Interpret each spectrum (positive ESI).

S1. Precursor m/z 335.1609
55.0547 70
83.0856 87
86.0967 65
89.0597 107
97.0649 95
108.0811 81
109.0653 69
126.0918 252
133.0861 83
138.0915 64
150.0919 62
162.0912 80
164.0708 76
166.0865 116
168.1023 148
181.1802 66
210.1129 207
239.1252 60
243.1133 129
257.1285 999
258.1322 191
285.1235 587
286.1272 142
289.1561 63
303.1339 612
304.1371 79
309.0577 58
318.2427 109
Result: Main product ions: 303.1339 C16H19N2O4+, 285.1235 C16H17N2O3+, 257.1285 C15H17N2O2+. Likely formula C17H22N2O5 ([M+H]+, ion C17H23N2O5+). Estimated probability 0.89. Elutes at 197 s.

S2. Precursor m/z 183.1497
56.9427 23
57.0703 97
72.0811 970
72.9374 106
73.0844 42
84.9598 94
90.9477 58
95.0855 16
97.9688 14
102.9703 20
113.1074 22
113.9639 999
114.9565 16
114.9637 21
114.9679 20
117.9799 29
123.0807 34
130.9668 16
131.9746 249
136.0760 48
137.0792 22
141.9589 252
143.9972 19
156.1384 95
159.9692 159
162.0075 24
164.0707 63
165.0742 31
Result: Main product ions: 156.1384 C9H18NO+, 72.0811 C4H10N+, 57.0703 C4H9+. Likely formula C10H18N2O ([M+H]+, ion C10H19N2O+). Some main peaks are unassigned, so the spectrum may be mixed. Elutes at 196 s.

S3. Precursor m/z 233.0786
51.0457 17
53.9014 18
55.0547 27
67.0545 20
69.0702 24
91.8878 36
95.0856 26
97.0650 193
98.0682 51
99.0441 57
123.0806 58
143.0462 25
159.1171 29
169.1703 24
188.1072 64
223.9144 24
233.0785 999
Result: Ion formula probably C11H14NaO4+. A better scan would help confirm this. Estimated probability 0.72. Elutes at 193 s.

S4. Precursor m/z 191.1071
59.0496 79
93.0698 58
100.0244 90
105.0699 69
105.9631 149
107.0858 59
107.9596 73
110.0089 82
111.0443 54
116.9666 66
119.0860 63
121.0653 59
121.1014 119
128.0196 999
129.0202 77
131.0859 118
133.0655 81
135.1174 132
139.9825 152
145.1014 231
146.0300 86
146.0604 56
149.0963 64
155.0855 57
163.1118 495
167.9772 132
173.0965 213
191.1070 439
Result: Composition C12H15O2+; not identified further. A better scan would help confirm this. Elutes at 196 s.

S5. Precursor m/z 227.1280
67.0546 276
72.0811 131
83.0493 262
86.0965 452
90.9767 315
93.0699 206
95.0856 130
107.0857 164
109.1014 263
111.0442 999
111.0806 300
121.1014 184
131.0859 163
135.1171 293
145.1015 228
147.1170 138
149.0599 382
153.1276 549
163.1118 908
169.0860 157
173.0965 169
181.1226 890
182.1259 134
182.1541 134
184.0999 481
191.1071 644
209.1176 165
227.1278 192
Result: Mass differences fit 2 H2O to 191.1071, CH2O2 to 181.1226, CH2O2 + H2O to 163.1118, C2H2O3 to 153.1276. Small ions: 163.1118 C11H15O+, 153.1276 C10H17O+, 111.0806 C7H11O+, 111.0442 C6H7O2+, 86.0965 C5H12N+. Often a marker: 86.0965 (leucine or isoleucine immonium); isomers are possible. Elutes at 194 s.

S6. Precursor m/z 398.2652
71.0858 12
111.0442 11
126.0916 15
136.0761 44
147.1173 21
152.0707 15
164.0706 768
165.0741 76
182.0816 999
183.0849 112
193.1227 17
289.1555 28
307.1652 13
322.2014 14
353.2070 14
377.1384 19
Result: Ranked ion formulas (unconfirmed): C20H36N3O5+, score 0.89. The first would be C20H35N3O5 as [M+H]+. If C20H36N3O5+: fragment formulas: 182.0816 C9H12NO3+, 164.0706 C9H10NO2+. Elutes at 198 s.

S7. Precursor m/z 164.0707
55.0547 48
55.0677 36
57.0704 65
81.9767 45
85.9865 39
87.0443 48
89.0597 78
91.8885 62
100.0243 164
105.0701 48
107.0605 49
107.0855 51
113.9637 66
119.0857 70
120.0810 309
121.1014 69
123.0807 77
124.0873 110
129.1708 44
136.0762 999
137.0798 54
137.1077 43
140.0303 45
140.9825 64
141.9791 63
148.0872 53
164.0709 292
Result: Composition C9H10NO2+; not identified further. A better scan would help confirm this. Estimated probability 0.97. Elutes at 190 s.

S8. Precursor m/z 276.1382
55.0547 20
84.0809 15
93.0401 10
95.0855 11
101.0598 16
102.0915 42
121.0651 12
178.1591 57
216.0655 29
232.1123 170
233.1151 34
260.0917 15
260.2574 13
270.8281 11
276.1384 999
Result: Assigned ions: 232.1123 C17H14N+, 84.0809 C5H10N+, 55.0547 C4H7+. Ion formula probably C19H18NO+. Estimated probability 0.83. Elutes at 188 s.
Ranked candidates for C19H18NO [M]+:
2-[(E)-2-(4-methoxyphenyl)ethenyl]-1-methylquinolin-1-ium, COc1ccc(C=Cc2ccc3ccccc3[n+]2C)cc1 13%
other 87%

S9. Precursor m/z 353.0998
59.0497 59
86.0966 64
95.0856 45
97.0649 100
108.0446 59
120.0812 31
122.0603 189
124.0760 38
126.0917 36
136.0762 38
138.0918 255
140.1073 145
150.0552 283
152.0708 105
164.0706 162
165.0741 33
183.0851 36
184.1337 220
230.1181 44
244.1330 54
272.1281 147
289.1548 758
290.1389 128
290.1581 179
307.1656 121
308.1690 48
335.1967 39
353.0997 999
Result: Ion formula probably C18H18NaO6+. Another ion of the same compound would help confirm this. Some main peaks are unassigned, so the spectrum may be mixed. Elutes at 190 s.

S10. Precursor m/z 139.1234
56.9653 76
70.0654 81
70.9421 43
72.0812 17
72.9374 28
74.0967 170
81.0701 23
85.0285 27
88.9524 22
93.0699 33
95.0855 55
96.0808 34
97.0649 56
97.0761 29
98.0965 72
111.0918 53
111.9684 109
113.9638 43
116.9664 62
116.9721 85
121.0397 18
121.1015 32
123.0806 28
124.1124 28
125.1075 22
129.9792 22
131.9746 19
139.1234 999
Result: Ion formula probably C8H15N2+. The call may need more than this one scan. Elutes at 188 s.

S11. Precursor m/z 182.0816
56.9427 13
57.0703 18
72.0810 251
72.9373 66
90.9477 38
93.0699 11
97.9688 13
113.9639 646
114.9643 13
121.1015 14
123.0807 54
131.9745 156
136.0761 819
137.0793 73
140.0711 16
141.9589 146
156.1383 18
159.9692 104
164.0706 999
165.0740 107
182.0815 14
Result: Peaks explained: 164.0706 C9H10NO2+, 136.0761 C8H10NO+, 123.0807 C8H11O+. Ion formula probably C9H12NO3+. Estimated probability 0.68. Elutes at 197 s.
Ranked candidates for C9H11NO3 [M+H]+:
Tyrosine, NC(Cc1ccc(O)cc1)C(=O)O 12%
other 88%

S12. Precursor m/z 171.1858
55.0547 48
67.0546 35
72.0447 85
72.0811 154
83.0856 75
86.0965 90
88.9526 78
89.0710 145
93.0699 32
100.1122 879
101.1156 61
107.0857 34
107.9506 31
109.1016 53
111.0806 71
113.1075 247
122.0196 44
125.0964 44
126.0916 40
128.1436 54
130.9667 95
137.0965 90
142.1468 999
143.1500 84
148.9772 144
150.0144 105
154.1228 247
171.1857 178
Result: Likely formula C10H22N2 ([M+H]+, ion C10H23N2+). Estimated probability 0.86. Elutes at 189 s.
Ranked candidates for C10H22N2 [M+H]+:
N,N,N',N'-tetraethylethene-1,2-diamine, CCN(C=CN(CC)CC)CC 15%
other 85%

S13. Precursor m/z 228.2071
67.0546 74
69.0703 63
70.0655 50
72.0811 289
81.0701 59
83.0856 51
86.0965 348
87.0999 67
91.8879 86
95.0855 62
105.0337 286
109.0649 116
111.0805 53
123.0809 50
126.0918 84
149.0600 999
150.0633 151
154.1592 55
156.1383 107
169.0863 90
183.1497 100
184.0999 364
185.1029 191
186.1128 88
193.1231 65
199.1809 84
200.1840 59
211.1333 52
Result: Ion formula probably C12H26N3O+. The call may need more than this one scan. Elutes at 191 s.

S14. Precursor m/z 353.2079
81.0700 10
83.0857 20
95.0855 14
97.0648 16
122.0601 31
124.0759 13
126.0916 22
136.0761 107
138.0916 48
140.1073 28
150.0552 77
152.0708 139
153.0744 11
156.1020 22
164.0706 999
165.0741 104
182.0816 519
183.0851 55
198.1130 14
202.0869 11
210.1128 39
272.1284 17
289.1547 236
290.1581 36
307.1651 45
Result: Ion formula probably C18H29N2O5+. Another ion of the same compound would help confirm this. Estimated probability 0.62. Elutes at 196 s.

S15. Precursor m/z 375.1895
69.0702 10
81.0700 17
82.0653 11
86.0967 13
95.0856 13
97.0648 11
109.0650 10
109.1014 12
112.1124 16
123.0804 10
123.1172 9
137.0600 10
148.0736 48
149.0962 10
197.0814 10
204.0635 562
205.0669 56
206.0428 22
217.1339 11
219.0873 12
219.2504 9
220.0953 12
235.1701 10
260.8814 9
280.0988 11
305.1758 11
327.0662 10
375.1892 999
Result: Peaks explained: 204.0635 C9H11NNaO3+, 148.0736 C7H11NNaO+. Ion formula probably C18H28N2NaO5+. Estimated probability 0.52. Elutes at 197 s.

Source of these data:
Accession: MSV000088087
